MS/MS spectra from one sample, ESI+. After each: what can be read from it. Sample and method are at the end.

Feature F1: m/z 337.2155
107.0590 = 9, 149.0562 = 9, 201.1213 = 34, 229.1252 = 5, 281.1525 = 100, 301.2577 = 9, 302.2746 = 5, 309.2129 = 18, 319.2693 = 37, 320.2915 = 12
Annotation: Mass differences fit C4H8 to 281.1525. Best ion formula, uncertain: C23H29O2+. Some main peaks are unassigned, so the spectrum may be mixed. Observed at 1068 s.

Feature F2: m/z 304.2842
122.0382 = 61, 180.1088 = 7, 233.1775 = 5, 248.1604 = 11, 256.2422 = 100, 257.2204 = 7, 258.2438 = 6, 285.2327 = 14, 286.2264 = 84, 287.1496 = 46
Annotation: Best ion formula, uncertain: C17H38NO3+. This scan alone may not settle the call. Some main peaks are unassigned, so the spectrum may be mixed. Observed at 1074 s.

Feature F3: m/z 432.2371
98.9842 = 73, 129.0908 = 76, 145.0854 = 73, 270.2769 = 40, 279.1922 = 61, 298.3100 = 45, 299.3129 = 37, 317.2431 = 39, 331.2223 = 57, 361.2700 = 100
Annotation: By mass alone: 129.0908 C7H13O2+. Formula: undetermined. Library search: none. Observed at 1076 s.

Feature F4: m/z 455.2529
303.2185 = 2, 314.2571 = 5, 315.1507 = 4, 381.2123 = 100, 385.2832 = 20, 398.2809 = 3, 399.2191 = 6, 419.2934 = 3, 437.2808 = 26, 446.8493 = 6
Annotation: Best ion formula, uncertain: C26H35N2O5+. Some main peaks are unassigned, so the spectrum may be mixed. Observed at 1087 s.

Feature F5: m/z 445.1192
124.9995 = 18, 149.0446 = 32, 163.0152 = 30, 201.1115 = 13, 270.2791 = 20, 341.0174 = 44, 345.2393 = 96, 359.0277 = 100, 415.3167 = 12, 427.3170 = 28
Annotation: Likely siloxane background ion. Observed at 1100 s.

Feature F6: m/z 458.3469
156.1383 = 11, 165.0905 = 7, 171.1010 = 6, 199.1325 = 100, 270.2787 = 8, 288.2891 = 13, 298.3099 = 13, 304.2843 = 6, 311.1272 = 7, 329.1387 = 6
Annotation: Peaks explained: 298.3099 C19H40NO+, 288.2891 C17H38NO2+, 199.1325 C11H19O3+. Best ion formula, uncertain: C25H48NO6+. Observed at 1129 s.
Possible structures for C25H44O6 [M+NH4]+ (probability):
CCCCCCCCCc1ccc(OCCOCCOCCOCCOCCO)cc1 0.15
not listed 0.85

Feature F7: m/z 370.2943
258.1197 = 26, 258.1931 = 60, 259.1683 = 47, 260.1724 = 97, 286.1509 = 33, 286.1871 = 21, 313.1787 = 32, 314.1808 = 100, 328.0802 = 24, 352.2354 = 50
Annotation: Best ion formula, uncertain: C21H40NO4+. Observed at 1130 s.

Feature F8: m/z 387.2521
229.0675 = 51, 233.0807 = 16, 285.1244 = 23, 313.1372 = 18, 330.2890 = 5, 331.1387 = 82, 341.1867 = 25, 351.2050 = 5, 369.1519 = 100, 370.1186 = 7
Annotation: Best ion formula, uncertain: C24H35O4+. This scan alone may not settle the call. Some main peaks are unassigned, so the spectrum may be mixed. Observed at 1131 s.

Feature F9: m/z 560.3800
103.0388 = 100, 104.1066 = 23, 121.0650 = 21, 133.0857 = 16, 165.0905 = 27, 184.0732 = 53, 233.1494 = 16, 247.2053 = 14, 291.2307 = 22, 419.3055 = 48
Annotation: By mass alone: 133.0857 C6H13O3+, 121.0650 C8H9O+, 104.1066 C5H14NO+, 103.0388 C4H7O3+. Formula: undetermined. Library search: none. Observed at 1132 s.

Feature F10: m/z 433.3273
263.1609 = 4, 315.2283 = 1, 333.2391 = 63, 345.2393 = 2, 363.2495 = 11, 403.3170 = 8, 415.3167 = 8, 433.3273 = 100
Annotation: Mass differences fit H2O to 415.3167, CH2O to 403.3170. Formula candidates: C25H46NaO4+ (score 0.37, explains 100%); C22H45N2O6+ (score 0.28, explains 96%). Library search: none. Observed at 1137 s.

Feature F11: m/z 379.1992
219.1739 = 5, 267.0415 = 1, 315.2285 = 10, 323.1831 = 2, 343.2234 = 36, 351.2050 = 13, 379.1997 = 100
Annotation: Mass differences fit CO to 351.2050, HCl to 343.2234. Best ion formula, uncertain: C20H33ClNaO3+. Observed at 1139 s.

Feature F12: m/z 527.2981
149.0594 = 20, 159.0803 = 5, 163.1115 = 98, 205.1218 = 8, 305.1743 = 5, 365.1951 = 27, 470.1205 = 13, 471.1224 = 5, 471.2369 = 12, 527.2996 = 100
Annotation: Mass differences fit C4H8 to 471.2369. Likely formula C31H42O7 ([M+H]+, ion C31H43O7+). Observed at 1163 s.
Possible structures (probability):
CC(C)(C)c1cc(CCC(=O)OCC2(COC(=O)CCc3ccc(O)c(C(C)(C)C)c3)COC2)ccc1O as [M+H]+ (in silico) 0.17
CC(C)(C)c1cc(CCC(=O)OCC(CO)(CO)COC(=O)CCc2ccc(O)c(C(C)(C)C)c2)ccc1O as [M+H-H2O]+ 0.10
not listed 0.73

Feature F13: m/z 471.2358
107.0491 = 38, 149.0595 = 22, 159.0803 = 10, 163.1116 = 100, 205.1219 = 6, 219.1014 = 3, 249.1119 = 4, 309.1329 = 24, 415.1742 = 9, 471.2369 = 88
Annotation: Likely formula C27H34O7 ([M+H]+, ion C27H35O7+). Observed at 1165 s.
Possible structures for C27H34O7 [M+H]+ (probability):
CC(C)(C)c1cc(CCC(=O)OCC2(COC(=O)CCc3ccc(O)cc3)COC2)ccc1O (in silico) 0.17
not listed 0.83

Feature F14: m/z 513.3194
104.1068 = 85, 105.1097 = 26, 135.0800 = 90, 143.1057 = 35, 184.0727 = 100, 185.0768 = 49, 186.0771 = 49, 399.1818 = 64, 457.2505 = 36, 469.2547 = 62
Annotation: By mass alone: 135.0800 C9H11O+, 104.1068 C5H14NO+. Formula: undetermined. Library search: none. Observed at 1173 s.

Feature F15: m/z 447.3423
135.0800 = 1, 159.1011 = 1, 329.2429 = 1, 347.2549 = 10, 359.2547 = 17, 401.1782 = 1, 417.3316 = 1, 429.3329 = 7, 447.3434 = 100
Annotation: Mass differences fit H2O to 429.3329. Best ion formula, uncertain: C26H48NaO4+. This scan alone may not settle the call. Observed at 1181 s.

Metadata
Source: Homo sapiens
Mass spectrometer: LTQ Orbitrap Velos
Preparation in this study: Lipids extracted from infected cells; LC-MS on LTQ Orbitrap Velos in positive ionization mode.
Treatment: mock infection
Time: 48 h post-infection
Strain: 2B4
Material: cells
Method: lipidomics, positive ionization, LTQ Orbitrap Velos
Dose: MOI 5
Project: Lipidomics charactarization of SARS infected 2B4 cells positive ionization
Tags: proteomics
Accession: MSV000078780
